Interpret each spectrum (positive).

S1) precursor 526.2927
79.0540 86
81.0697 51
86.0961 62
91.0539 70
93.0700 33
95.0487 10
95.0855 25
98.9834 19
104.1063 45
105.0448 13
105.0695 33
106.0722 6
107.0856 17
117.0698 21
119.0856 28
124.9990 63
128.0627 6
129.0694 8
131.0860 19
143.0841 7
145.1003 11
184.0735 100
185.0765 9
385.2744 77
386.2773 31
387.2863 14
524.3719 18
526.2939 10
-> Tentative composition C27H45NO7P+. (p = 0.52). Retention time: 3.9 min.
Peaks: 526.2939 precursor; 387.2863 C25H39O3+; 385.2744 C25H37O3+; 145.1003 C11H13+; 143.0841 C11H11+; 131.0860 C10H11+; 129.0694 C10H9+; 119.0856 C9H11+; 117.0698 C9H9+; 107.0856 C8H11+; 105.0695 C8H9+; 104.1063 C5H14NO+; 98.9834 H4O4P+; 95.0855 C7H11+; 95.0487 C6H7O+; 93.0700 C7H9+; 91.0539 C7H7+; 86.0961 C5H12N+; 81.0697 C6H9+; 79.0540 C6H7+

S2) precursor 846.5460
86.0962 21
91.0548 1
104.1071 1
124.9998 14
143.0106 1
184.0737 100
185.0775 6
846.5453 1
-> A weak lead: PC 36:4;O4, C44H80NO12P, [M+H]+. (p = 0.51). Retention time: 4.0 min.
Peaks: 846.5453 precursor; 86.0962 C5H12N+

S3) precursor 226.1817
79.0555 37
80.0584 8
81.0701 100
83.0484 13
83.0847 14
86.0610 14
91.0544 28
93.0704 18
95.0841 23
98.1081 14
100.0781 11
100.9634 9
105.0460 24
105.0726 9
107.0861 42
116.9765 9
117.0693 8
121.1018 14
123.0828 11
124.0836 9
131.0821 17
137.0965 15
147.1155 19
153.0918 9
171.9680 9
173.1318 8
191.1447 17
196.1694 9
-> Tentative composition C13H24NO2+. (p = 0.53). Retention time: 4.1 min.
Peaks: 196.1694 C12H22NO+ (loss of CH2O); 173.1318 C13H17+ (loss of 2 H2O + NH3); 153.0918 C9H13O2+ (loss of C4H11N); 147.1155 C11H15+ (loss of C2H9NO2); 137.0965 C9H13O+ (loss of C4H11NO); 121.1018 C9H13+; 117.0693 C9H9+; 107.0861 C8H11+; 95.0841 C7H11+; 93.0704 C7H9+; 91.0544 C7H7+; 86.0610 C4H8NO+; 83.0847 C6H11+; 83.0484 C5H7O+; 81.0701 C6H9+; 79.0555 C6H7+

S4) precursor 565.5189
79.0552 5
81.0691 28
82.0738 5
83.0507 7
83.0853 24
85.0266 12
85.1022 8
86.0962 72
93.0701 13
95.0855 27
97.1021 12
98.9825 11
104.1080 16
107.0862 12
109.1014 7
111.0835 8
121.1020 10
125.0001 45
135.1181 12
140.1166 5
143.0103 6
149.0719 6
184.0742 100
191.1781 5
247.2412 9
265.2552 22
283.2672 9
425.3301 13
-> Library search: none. No confident formula. Low-mass fragments fit 135.1181 C10H15+, 121.1020 C9H13+, 109.1014 C8H13+, 107.0862 C8H11+, 104.1080 C5H14NO+, 97.1021 C7H13+, 95.0855 C7H11+, 93.0701 C7H9+, 86.0962 C5H12N+, 85.1022 C6H13+, 83.0853 C6H11+, 79.0552 C6H7+. Retention time: 4.2 min.

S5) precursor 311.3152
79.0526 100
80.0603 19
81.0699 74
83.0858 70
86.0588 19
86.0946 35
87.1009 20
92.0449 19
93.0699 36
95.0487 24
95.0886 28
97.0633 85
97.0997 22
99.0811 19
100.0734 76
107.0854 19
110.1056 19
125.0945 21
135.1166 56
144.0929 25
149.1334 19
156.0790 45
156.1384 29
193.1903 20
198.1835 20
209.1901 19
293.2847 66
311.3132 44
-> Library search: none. No confident formula. Low-mass fragments fit 107.0854 C8H11+, 97.0997 C7H13+, 93.0699 C7H9+, 86.0588 C4H8NO+, 83.0858 C6H11+, 81.0699 C6H9+. Retention time: 4.2 min.

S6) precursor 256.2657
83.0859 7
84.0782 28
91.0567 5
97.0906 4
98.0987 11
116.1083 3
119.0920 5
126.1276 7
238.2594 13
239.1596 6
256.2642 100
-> Composition C16H34NO+; not identified further. A better scan would help confirm this. Retention time: 4.3 min.

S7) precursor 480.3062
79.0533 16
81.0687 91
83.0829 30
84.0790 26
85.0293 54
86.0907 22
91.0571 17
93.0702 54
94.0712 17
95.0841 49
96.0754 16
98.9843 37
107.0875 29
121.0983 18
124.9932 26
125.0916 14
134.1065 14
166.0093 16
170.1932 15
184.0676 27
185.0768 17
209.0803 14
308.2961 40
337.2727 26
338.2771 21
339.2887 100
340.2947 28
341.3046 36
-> Composition C23H47NO7P+; not identified further. A better scan would help confirm this. (p = 0.96). Retention time: 4.3 min.
Peaks: 341.3046 C21H41O3+; 339.2887 C21H39O3+; 337.2727 C21H37O3+; 308.2961 C20H38NO+; 209.0803 C11H13O4+; 98.9843 H4O4P+; 95.0841 C7H11+; 93.0702 C7H9+; 85.0293 C4H5O2+; 81.0687 C6H9+; 79.0533 C6H7+

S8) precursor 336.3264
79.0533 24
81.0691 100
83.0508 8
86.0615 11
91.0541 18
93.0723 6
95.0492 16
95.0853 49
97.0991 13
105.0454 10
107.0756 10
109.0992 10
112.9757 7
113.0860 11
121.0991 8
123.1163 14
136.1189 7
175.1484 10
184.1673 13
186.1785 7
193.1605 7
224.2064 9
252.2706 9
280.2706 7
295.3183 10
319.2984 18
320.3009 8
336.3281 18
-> Composition C22H42NO+; not identified further. A better scan would help confirm this. (p = 0.92). Retention time: 4.3 min.
Peaks: 336.3281 precursor; 319.2984 C22H39O+ (loss of NH3); 252.2706 C17H34N+ (loss of C5H8O); 175.1484 C13H19+; 123.1163 C9H15+; 95.0853 C7H11+; 95.0492 C6H7O+; 91.0541 C7H7+; 81.0691 C6H9+; 79.0533 C6H7+

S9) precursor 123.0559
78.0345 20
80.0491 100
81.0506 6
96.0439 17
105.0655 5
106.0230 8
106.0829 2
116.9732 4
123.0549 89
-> [M+H]+ of C6H6N2O, probably Nicotinamide, NC(=O)c1cccnc1. Class: Pyridines and derivatives. (p = 0.89). Retention time: 4.4 min.
Ranked candidates for C6H6N2O [M+H]+: 89% Nicotinamide, NC(=O)c1cccnc1; 11% not listed
Peaks: 123.0549 precursor; 96.0439 C5H6NO+ (loss of HCN); 80.0491 C5H6N+ (loss of HNCO); 78.0345 C5H4N+ (loss of CH3NO)

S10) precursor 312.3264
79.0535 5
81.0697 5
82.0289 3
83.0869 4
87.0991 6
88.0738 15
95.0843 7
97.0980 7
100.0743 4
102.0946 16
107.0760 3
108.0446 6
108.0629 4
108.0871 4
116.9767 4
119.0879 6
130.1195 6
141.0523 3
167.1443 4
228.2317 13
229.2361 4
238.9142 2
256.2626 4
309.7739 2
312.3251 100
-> C20H42NO+; most likely C20H41NO as [M+H]+. No structure assigned. Retention time: 4.6 min.

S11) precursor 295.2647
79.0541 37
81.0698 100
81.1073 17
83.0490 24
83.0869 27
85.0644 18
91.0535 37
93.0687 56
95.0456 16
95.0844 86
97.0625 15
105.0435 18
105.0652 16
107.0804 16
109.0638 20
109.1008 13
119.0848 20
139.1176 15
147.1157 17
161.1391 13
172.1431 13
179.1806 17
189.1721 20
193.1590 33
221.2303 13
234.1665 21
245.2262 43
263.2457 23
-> Tentative composition C19H35O2+. (p = 0.80). Retention time: 4.6 min.
Peaks: 245.2262 C18H29+ (loss of CH6O2); 193.1590 C13H21O+; 179.1806 C13H23+; 147.1157 C11H15+; 119.0848 C9H11+; 109.1008 C8H13+; 109.0638 C7H9O+; 95.0844 C7H11+; 93.0687 C7H9+; 91.0535 C7H7+; 85.0644 C5H9O+; 83.0869 C6H11+; 83.0490 C5H7O+; 81.0698 C6H9+; 79.0541 C6H7+

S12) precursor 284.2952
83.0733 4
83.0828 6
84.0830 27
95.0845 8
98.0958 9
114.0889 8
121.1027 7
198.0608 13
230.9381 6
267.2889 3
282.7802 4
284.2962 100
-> C18H38NO+; most likely C18H37NO as [M+H]+. No structure assigned. Retention time: 4.7 min.

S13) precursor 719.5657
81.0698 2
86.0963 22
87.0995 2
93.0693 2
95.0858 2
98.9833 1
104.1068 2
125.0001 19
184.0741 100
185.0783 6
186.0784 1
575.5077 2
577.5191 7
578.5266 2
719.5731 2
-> C39H80N2O7P+; most likely C39H79N2O7P as [M+H]+. No structure assigned. (p = 0.89). Retention time: 4.9 min.
Peaks: 719.5731 precursor; 86.0963 C5H12N+

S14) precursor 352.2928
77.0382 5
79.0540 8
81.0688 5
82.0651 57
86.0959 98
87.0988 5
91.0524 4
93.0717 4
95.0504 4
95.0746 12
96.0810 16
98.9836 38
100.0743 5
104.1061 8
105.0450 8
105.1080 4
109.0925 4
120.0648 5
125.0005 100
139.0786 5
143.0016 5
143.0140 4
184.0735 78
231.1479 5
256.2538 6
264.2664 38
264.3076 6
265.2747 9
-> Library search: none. No confident formula. Low-mass fragments fit 120.0648 C4H10NO3+, 104.1061 C5H14NO+, 96.0810 C6H10N+, 86.0959 C5H12N+, 82.0651 C5H8N+. Retention time: 5.1 min.

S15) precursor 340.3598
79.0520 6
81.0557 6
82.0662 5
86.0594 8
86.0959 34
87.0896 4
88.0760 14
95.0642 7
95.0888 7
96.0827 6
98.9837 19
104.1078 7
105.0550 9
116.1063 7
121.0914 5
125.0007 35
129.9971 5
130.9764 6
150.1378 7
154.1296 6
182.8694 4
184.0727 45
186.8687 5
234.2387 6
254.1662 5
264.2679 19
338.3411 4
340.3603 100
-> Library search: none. No confident formula. Low-mass fragments fit 104.1078 C5H14NO+, 88.0760 C4H10NO+, 86.0959 C5H12N+, 86.0594 C4H8NO+, 82.0662 C5H8N+. Retention time: 5.1 min.

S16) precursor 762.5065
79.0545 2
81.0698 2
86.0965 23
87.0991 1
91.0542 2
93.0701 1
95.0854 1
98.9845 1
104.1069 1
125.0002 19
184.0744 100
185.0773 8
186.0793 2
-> Tentative composition C41H74NNaO8P+. Class: Glycerophospholipids. (p = 0.78). Retention time: 5.2 min.
Peaks: 86.0965 C5H12N+

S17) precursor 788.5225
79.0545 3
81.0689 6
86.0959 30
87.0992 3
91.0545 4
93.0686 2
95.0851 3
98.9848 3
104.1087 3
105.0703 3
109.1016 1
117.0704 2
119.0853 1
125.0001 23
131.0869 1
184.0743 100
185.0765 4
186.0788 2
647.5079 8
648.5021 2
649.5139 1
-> Tentative composition C45H75NO8P+. A better scan would help confirm this. (p = 0.81). Retention time: 5.4 min.
Peaks: 647.5079 C43H67O4+; 86.0959 C5H12N+; 81.0689 C6H9+

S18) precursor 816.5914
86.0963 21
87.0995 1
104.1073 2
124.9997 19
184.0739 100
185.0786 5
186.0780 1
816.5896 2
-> Tentative composition C46H84NNaO7P+. Class: Glycerophospholipids. (p = 0.57). Retention time: 5.6 min.
Peaks: 816.5896 precursor; 86.0963 C5H12N+

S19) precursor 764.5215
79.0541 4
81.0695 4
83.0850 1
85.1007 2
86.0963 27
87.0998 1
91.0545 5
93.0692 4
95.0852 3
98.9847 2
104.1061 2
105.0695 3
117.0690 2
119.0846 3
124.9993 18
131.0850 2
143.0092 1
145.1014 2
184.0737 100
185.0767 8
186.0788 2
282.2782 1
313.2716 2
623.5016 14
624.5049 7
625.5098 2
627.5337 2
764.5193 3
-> Tentative composition C43H75NO8P+. Class: Glycerophospholipids. (p = 0.76). Retention time: 5.8 min.
Peaks: 764.5193 precursor; 91.0545 C7H7+; 86.0963 C5H12N+; 79.0541 C6H7+

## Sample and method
Organism or sample type: Mus musculus
Acquired on: maXis
Study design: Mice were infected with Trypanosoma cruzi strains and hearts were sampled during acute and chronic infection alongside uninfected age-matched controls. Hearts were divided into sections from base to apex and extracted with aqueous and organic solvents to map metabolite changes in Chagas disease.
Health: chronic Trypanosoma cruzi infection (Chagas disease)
Material: heart tissue
Dataset: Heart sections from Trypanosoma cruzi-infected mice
